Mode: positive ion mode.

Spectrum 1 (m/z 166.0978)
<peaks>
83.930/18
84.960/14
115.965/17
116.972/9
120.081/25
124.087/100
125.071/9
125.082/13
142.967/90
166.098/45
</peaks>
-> Ion formula probably C8H12N3O+. tR 5.9 min.

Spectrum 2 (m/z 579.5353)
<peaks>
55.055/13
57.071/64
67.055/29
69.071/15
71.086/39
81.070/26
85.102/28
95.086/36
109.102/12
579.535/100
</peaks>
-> C37H71O4+; most likely C37H72O5 as [M+H-H2O]+. No structure assigned. Likely class: Glycerolipids. tR 10.0 min.
Annotated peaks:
- m/z 579.535 C37H71O4+ precursor
- m/z 109.102 C8H13+
- m/z 95.086 C7H11+
- m/z 85.102 C6H13+
- m/z 81.070 C6H9+
- m/z 71.086 C5H11+
- m/z 69.071 C5H9+
- m/z 67.055 C5H7+
- m/z 57.071 C4H9+
- m/z 55.055 C4H7+

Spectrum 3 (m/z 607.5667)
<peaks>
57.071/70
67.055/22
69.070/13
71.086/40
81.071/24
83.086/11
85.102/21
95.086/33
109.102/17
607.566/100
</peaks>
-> C39H75O4+; most likely C39H76O5 as [M+H-H2O]+. No structure assigned. Likely class: Glycerolipids. tR 11.4 min.
Annotated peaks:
- m/z 607.566 C39H75O4+ precursor
- m/z 109.102 C8H13+
- m/z 95.086 C7H11+
- m/z 85.102 C6H13+
- m/z 83.086 C6H11+
- m/z 81.071 C6H9+
- m/z 71.086 C5H11+
- m/z 69.070 C5H9+
- m/z 67.055 C5H7+
- m/z 57.071 C4H9+

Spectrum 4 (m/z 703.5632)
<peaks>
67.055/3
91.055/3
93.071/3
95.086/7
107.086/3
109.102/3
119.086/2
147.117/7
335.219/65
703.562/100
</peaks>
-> C45H76NaO4+; most likely C45H76O4 as [M+Na]+. No structure assigned. Likely class: Steroids and steroid derivatives. tR 10.1 min.
Annotated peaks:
- m/z 703.562 C45H76NaO4+ precursor
- m/z 335.219 C18H32NaO4+
- m/z 147.117 C11H15+
- m/z 109.102 C8H13+
- m/z 107.086 C8H11+
- m/z 95.086 C7H11+
- m/z 93.071 C7H9+
- m/z 67.055 C5H7+

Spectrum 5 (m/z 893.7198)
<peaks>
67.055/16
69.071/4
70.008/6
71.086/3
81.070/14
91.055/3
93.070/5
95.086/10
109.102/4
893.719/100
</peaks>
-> Ion formula probably C55H98NaO7+. tR 11.4 min.
Annotated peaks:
- m/z 893.719 C55H98NaO7+ precursor
- m/z 109.102 C8H13+
- m/z 95.086 C7H11+
- m/z 93.070 C7H9+
- m/z 91.055 C7H7+
- m/z 81.070 C6H9+
- m/z 71.086 C5H11+
- m/z 69.071 C5H9+
- m/z 67.055 C5H7+

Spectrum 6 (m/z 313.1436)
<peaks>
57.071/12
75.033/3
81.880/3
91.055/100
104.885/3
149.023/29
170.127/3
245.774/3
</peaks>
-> [M+H]+ of C19H20O4; probably Benzyl butyl phthalate, CCCCOC(=O)c1ccccc1C(=O)OCc1ccccc1 or a near isomer. Likely class: Benzene and substituted derivatives. tR 8.4 min.
Chance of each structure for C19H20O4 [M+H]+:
- Benzyl butyl phthalate, CCCCOC(=O)c1ccccc1C(=O)OCc1ccccc1: 0.40
- none of these: 0.60
Annotated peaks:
- m/z 149.023 C8H5O3+ (loss of C11H16O)
- m/z 91.055 C7H7+
- m/z 57.071 C4H9+

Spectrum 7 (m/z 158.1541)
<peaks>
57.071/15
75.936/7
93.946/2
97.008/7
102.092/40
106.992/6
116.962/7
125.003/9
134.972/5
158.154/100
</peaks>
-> C9H20NO+; most likely C9H19NO as [M+H]+. No structure assigned. tR 5.2 min.
Chance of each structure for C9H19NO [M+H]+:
- N,N-dibutylformamide, CCCCN(C=O)CCCC: 0.30
- N-tert-butyl-2,2-dimethylpropanamide, CC(C)(C)NC(=O)C(C)(C)C: 0.08
- none of these: 0.62
Annotated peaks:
- m/z 158.154 C9H20NO+ precursor
- m/z 102.092 C5H12NO+ (loss of C4H8)
- m/z 57.071 C4H9+ (loss of C5H11NO)

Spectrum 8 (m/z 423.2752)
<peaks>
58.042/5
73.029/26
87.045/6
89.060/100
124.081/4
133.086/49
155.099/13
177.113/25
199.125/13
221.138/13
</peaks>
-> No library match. Formula candidates: C24H39O6+, score 0.32. By mass alone: 89.060 C4H9O2+, 87.045 C4H7O2+, 73.029 C3H5O2+. tR 3.9 min.

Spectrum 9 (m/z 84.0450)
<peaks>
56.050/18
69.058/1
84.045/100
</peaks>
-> C4H6NO+; most likely C4H5NO as [M+H]+. No structure assigned. tR 6.5 min.
Annotated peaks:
- m/z 84.045 C4H6NO+ precursor
- m/z 56.050 C3H6N+ (loss of CO)

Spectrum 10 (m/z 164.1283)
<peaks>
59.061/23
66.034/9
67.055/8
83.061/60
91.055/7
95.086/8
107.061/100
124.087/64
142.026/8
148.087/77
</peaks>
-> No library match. No formula scored well. tR 7.4 min.

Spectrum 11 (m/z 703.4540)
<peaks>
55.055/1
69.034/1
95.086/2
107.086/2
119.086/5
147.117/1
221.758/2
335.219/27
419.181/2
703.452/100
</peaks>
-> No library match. No formula scored well. By mass alone: 119.086 C9H11+, 107.086 C8H11+, 95.086 C7H11+, 69.034 C4H5O+, 55.055 C4H7+. tR 10.2 min.

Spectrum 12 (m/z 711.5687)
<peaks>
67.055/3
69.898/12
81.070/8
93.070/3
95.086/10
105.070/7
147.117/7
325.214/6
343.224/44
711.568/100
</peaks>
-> Ion formula probably C47H76NaO3+. tR 11.6 min.

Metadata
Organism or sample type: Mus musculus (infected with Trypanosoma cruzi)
MS platform: Q Exactive
This injection: material: blood plasma; method: polar C18, positive mode, Q Exactive; extract: methanol (100%); latitude and longitude as deposited: 35.19 N, 97.44 W
Study: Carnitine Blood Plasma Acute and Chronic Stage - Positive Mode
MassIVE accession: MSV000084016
